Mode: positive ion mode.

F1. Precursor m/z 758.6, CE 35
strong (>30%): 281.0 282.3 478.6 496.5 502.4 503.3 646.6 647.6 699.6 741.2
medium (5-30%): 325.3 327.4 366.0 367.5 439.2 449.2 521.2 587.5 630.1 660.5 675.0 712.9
Ion formula probably C42H81NO8P+. The call may need more than this one scan. Retention time: 2023 s.

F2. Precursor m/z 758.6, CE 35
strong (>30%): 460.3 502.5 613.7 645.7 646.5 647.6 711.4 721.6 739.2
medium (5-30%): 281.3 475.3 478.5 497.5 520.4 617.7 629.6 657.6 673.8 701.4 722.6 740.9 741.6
Ion formula probably C42H81NO8P+. The call may need more than this one scan. Retention time: 2022 s.

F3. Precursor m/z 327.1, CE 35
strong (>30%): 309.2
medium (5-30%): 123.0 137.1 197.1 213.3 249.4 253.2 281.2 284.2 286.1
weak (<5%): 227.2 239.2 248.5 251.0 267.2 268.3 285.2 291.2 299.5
Ion formula probably C14H24NaO7+. The call may need more than this one scan. Retention time: 2016 s.

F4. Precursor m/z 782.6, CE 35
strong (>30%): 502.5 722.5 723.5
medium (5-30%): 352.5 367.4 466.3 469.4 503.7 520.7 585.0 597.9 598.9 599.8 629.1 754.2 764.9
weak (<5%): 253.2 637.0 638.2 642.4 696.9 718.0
Ion formula probably C44H81NO8P+. The call may need more than this one scan. Retention time: 2025 s.

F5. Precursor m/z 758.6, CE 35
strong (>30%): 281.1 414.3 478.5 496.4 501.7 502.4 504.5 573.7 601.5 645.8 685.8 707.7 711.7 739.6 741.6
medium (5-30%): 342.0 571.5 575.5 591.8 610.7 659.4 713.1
Ion formula probably C42H81NO8P+. The call may need more than this one scan. Retention time: 2015 s.

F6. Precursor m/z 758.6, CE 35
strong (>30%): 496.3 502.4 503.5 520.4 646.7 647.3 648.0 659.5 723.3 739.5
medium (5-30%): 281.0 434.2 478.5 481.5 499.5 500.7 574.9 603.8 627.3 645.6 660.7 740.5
Ion formula probably C42H81NO8P+. The call may need more than this one scan. Retention time: 2032 s.

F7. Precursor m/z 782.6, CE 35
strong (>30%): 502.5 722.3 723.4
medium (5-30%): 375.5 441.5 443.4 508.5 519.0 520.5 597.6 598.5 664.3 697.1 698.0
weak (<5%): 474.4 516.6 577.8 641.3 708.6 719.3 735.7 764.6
Ion formula probably C44H81NO8P+. The call may need more than this one scan. Retention time: 2018 s.

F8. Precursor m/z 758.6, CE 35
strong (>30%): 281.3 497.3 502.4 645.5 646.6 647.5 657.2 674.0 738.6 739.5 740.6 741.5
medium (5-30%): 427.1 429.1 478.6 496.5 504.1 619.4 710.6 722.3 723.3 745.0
Ion formula probably C42H81NO8P+. The call may need more than this one scan. Retention time: 2020 s.

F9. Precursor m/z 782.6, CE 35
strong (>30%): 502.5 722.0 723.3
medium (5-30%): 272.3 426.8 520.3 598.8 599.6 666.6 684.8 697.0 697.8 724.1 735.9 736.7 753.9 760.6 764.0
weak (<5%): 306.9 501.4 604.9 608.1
Ion formula probably C44H81NO8P+. The call may need more than this one scan. Retention time: 2015 s.

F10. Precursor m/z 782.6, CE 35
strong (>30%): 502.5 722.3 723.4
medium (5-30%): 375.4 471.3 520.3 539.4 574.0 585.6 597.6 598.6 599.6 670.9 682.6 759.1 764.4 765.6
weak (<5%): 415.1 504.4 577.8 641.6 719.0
Ion formula probably C44H81NO8P+. The call may need more than this one scan. Retention time: 2032 s.

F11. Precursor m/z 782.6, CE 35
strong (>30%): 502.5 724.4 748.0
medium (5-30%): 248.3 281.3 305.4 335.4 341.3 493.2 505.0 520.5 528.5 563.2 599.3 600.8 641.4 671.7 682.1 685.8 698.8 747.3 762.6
Ion formula probably C44H81NO8P+. The call may need more than this one scan. Retention time: 2028 s.

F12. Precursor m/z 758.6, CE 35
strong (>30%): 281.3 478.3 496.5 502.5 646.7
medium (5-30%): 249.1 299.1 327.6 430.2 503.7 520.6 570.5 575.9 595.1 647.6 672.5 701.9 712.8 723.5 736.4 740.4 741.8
Ion formula probably C42H81NO8P+. The call may need more than this one scan. Retention time: 2018 s.

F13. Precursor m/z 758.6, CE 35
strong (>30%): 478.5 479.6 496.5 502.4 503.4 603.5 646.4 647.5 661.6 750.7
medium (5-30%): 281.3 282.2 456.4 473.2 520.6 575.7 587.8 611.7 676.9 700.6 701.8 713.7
Ion formula probably C42H81NO8P+. The call may need more than this one scan. Retention time: 2030 s.

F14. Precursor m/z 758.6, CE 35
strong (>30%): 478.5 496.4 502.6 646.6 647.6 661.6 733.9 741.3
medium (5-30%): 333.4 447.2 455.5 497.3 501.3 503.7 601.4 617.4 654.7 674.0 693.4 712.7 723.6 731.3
Ion formula probably C42H81NO8P+. The call may need more than this one scan. Retention time: 2027 s.

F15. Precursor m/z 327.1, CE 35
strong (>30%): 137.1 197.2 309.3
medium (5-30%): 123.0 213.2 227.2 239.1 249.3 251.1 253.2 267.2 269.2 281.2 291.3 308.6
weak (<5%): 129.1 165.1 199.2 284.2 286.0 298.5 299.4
Ion formula probably C14H24NaO7+. The call may need more than this one scan. Retention time: 2024 s.

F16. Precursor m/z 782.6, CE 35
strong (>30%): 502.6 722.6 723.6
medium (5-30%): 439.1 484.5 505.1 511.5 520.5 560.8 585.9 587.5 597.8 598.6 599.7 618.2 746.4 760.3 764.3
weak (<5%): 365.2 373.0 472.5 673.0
Ion formula probably C44H81NO8P+. The call may need more than this one scan. Retention time: 2028 s.

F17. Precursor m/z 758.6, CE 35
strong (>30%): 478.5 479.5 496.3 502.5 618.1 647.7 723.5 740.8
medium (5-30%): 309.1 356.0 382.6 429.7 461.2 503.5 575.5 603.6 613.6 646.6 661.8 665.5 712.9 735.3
Ion formula probably C42H81NO8P+. The call may need more than this one scan. Retention time: 2025 s.

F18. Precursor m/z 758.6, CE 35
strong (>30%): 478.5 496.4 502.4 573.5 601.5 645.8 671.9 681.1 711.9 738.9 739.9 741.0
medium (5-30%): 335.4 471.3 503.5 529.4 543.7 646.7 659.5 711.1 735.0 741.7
Ion formula probably C42H81NO8P+. The call may need more than this one scan. Retention time: 2024 s.

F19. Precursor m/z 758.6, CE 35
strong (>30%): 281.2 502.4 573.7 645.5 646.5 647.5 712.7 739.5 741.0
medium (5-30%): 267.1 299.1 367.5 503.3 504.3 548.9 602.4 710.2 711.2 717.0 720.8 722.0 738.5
Ion formula probably C42H81NO8P+. The call may need more than this one scan. Retention time: 2027 s.

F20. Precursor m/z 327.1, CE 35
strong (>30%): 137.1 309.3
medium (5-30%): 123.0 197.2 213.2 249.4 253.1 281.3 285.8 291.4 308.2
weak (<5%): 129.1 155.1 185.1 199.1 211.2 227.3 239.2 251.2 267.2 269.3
Ion formula probably C14H24NaO7+. The call may need more than this one scan. Retention time: 2026 s.

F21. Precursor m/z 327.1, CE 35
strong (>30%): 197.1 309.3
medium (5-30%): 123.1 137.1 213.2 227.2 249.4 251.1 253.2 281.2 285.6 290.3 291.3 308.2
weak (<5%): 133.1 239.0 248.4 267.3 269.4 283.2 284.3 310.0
Ion formula probably C14H24NaO7+. The call may need more than this one scan. Retention time: 2031 s.

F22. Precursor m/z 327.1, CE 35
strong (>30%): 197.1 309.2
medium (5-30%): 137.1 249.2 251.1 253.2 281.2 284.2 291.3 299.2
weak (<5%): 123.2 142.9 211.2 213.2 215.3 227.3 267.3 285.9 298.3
Ion formula probably C14H24NaO7+. The call may need more than this one scan. Retention time: 2014 s.

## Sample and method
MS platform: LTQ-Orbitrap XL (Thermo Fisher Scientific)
This injection: blank injection
Title: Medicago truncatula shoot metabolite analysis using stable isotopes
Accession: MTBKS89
